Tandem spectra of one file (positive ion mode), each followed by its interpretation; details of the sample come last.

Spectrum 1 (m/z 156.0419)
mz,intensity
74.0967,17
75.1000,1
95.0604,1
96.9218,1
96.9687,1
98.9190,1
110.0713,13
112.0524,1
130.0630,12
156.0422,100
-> Reads as inorganic or metal-containing ion. A better scan would help confirm this. Elutes at 0.2 min.

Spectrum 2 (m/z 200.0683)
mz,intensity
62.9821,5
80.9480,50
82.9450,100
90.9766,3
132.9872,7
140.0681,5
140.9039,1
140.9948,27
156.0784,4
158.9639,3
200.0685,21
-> Tentative composition C7H15KNO3+. This ion alone may not settle the call. Much of the strong signal is not assigned to this ion. Elutes at 0.3 min.

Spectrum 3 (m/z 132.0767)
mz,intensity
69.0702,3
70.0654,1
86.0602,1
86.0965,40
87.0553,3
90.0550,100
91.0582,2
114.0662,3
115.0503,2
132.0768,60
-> [M+H]+ of C4H9N3O2, probably Creatine, CN(CC(=O)O)C(=N)N. Likely class: Carboxylic acids and derivatives. Elutes at 0.3 min.
Structure candidates for C4H9N3O2 [M+H]+, most likely first: Creatine, CN(CC(=O)O)C(=N)N: 89%; something else: 11%
Peaks: m/z 132.0768 C4H10N3O2+ (precursor); m/z 90.0550 C3H8NO2+

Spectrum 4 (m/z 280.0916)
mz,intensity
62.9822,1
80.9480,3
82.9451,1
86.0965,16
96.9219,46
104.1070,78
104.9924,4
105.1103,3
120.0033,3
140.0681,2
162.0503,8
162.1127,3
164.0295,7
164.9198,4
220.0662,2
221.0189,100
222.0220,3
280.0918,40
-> Tentatively Glycero-3-phosphocholine, C[N+](C)(C)CCOP(=O)([O-])OCC(O)CO (C8H20NO6P, [M+Na]+). This ion alone may not settle the call. Elutes at 0.3 min.
Peaks: m/z 280.0918 C8H20NNaO6P+ (precursor); m/z 221.0189 C5H11NaO6P+; m/z 104.1070 C5H14NO+; m/z 86.0965 C5H12N+

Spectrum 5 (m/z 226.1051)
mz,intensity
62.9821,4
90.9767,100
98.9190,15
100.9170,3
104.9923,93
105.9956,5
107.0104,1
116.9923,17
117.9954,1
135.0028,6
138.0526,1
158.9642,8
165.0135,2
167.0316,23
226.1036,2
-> Tentative composition C9H17NNaO4+. Much of the strong signal is not assigned to this ion. Elutes at 0.3 min.

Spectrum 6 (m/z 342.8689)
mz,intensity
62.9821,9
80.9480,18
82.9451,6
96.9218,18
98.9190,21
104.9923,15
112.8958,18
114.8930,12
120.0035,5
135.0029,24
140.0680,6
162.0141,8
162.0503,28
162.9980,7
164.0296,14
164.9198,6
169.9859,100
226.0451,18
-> Reads as inorganic or metal-containing ion. A better scan would help confirm this. Elutes at 0.3 min.

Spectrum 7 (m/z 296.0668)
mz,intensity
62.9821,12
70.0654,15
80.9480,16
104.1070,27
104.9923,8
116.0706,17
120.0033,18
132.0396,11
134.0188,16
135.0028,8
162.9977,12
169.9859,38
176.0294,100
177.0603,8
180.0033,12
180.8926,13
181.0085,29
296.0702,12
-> Tentative composition C8H20KNO6P+. A better scan would help confirm this. Much of the strong signal is not assigned to this ion. Elutes at 0.3 min.

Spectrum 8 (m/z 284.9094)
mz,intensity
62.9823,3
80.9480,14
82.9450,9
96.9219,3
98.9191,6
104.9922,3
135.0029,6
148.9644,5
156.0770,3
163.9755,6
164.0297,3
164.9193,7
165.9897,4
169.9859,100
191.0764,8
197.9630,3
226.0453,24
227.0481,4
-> Reads as inorganic or metal-containing ion. A better scan would help confirm this. Elutes at 0.3 min.

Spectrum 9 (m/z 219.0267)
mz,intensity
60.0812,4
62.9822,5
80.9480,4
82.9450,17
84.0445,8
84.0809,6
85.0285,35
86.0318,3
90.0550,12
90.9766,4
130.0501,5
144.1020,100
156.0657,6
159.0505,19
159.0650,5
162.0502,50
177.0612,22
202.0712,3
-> By mass alone: 90.0550 C3H8NO2+, 85.0285 C4H5O2+, 84.0445 C4H6NO+. Formula: undetermined. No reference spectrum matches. Elutes at 0.3 min.

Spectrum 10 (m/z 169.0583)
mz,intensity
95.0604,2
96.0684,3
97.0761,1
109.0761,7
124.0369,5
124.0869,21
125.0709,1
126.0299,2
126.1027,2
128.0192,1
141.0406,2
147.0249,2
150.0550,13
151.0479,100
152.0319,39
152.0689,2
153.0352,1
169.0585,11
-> [M+Na]+ of C5H10N2O3, probably Glutamine, NC(=O)CCC(N)C(=O)O. Likely class: Carboxylic acids and derivatives. Elutes at 0.3 min.
Structure candidates for C5H10N2O3 [M+Na]+, most likely first: Glutamine, NC(=O)CCC(N)C(=O)O: 82%; something else: 18%
Peaks: m/z 169.0585 C5H10N2NaO3+ (precursor); m/z 152.0319 C5H7NNaO3+; m/z 151.0479 C5H8N2NaO2+; m/z 124.0369 C4H7NNaO2+

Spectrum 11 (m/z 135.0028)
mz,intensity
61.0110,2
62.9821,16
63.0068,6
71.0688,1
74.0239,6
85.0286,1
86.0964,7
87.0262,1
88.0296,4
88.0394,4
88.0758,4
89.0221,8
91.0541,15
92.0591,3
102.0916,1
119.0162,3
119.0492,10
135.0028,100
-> Formula: undetermined. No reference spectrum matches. Elutes at 0.3 min.

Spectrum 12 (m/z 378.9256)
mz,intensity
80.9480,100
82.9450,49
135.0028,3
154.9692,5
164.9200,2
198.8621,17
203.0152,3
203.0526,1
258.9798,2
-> Reads as inorganic or metal-containing ion. Elutes at 0.3 min.

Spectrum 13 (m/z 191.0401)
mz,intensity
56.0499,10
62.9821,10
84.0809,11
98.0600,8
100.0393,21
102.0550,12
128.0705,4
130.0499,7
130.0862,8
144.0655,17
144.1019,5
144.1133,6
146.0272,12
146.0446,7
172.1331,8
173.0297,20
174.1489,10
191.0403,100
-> Mass differences fit H2O to 173.0297. Formula: undetermined. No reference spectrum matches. Elutes at 0.3 min.

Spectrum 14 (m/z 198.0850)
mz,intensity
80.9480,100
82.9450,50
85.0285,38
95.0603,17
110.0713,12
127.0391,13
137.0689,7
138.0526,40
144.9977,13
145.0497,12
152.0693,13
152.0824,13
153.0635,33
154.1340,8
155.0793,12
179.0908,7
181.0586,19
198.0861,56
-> Mass differences fit NH3 to 181.0586, HNCO to 155.0793, CH3NO to 153.0635. By mass alone: 85.0285 C4H5O2+. Formula: undetermined. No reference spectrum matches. Elutes at 0.3 min.

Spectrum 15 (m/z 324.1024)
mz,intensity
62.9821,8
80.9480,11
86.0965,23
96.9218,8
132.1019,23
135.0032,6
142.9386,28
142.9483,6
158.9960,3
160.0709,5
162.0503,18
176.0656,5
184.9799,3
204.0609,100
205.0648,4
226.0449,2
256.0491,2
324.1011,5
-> Mass differences fit C6H10O5 to 162.0503. By mass alone: 132.1019 C6H14NO2+, 86.0965 C5H12N+. Formula: undetermined. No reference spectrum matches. Elutes at 0.3 min.

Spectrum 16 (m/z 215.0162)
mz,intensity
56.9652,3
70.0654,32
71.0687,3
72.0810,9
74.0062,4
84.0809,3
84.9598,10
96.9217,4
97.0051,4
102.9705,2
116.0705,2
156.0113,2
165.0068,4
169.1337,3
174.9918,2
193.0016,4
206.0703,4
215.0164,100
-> Formula: undetermined. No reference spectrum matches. Elutes at 0.4 min.

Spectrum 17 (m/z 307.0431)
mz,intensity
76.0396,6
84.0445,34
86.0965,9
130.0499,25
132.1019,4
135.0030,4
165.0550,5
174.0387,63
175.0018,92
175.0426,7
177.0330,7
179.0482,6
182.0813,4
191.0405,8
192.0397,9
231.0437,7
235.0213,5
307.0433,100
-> Mass differences fit C5H8O4 to 175.0018. By mass alone: 130.0499 C5H8NO3+, 86.0965 C5H12N+, 84.0445 C4H6NO+, 76.0396 C2H6NO2+. Formula: undetermined. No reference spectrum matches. Elutes at 0.4 min.

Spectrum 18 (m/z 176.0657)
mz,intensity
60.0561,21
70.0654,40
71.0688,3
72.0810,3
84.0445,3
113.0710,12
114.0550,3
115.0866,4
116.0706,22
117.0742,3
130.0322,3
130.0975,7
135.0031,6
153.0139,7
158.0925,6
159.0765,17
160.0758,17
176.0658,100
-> By mass alone: 113.0710 C5H9N2O+. Formula: undetermined. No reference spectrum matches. Elutes at 0.4 min.

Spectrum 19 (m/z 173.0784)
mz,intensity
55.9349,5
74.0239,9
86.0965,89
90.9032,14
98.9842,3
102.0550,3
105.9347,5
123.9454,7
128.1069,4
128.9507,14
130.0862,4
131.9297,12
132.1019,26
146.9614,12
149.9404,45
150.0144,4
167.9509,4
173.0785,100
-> Reads as inorganic or metal-containing ion. A better scan would help confirm this. Elutes at 0.4 min.

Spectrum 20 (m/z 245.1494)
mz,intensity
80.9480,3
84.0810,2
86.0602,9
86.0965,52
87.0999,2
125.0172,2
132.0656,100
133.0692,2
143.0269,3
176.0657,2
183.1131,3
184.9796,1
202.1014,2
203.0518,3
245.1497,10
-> Likely CC(C)CC(N)C(=O)N1CC(O)CC1C(=O)O or a close isomer (C11H20N2O4, [M+H]+). Likely class: Carboxylic acids and derivatives. Elutes at 0.4 min.
Structure candidates for C11H20N2O4 [M+H]+, most likely first: CC(C)CC(N)C(=O)N1CC(O)CC1C(=O)O: 70%; isoleucyl-hydroxyproline, CCC(C)C(N)C(=O)N1CC(O)CC1C(=O)O: 13%; something else: 17%
Peaks: m/z 245.1497 C11H21N2O4+ (precursor); m/z 132.0656 C5H10NO3+; m/z 86.0965 C5H12N+; m/z 86.0602 C4H8NO+

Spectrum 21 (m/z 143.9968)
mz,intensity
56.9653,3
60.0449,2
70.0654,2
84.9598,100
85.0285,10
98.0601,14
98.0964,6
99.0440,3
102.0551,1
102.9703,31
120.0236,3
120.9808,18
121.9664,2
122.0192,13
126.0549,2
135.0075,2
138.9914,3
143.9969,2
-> Reads as inorganic or metal-containing ion. Elutes at 0.4 min.

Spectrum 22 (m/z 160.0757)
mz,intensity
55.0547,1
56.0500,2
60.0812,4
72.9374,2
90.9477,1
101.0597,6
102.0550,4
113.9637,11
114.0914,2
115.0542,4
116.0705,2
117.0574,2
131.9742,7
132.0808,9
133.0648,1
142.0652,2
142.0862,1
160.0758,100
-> Composition C10H10NO+; not identified further. Elutes at 0.4 min.

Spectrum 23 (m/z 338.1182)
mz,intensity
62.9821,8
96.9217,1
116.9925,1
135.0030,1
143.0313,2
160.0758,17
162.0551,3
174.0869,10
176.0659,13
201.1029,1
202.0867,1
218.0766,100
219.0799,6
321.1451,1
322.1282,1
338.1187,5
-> Mass differences fit C6H10O5 to 176.0659. By mass alone: 174.0869 C6H12N3O3+. Candidate ion formulas, none certain: C15H20N3O4S+ 0.09. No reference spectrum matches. Elutes at 0.4 min.

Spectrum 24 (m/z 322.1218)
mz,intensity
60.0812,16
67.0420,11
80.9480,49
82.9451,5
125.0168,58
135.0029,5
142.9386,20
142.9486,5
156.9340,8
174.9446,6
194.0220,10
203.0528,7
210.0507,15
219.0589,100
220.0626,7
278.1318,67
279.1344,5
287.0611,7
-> Mass differences fit CO2 to 278.1318. Candidate ion formulas, none certain: C15H20N3O3S+ 0.60. If right, neutral C15H19N3O3S, [M+H]+. Assuming C15H20N3O3S+: fragments: 278.1318 C14H20N3OS+, 219.0589 C11H11N2OS+, 203.0528 C12H11OS+, 125.0168 C5H5N2S+, 60.0812 C3H10N+. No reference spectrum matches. Elutes at 0.4 min.

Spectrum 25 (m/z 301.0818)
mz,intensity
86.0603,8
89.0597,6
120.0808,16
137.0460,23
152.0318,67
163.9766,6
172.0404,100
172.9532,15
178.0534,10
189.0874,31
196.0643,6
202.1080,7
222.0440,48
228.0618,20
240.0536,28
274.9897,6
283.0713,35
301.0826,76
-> [M+Na]+ of C10H18N2O5S, probably gamma-Glutamylmethionine, CSCCC(NC(=O)CCC(N)C(=O)O)C(=O)O. Likely class: Carboxylic acids and derivatives. This ion alone may not settle the call. Elutes at 0.5 min.
Peaks: m/z 301.0826 C10H18N2NaO5S+ (precursor); m/z 283.0713 C10H16N2NaO4S+; m/z 222.0440 C7H12NO5S+; m/z 202.1080 C9H16NO4+; m/z 196.0643 C6H14NO4S+; m/z 189.0874 C7H13N2O4+; m/z 178.0534 C6H12NO3S+ (*C(=O)NC(CCSC)C(=O)O); m/z 172.0404 C5H11NNaO2S+; m/z 152.0318 C5H7NNaO3+; m/z 120.0808 C8H10N+; m/z 89.0597 C4H9O2+; m/z 86.0603 C4H8NO+
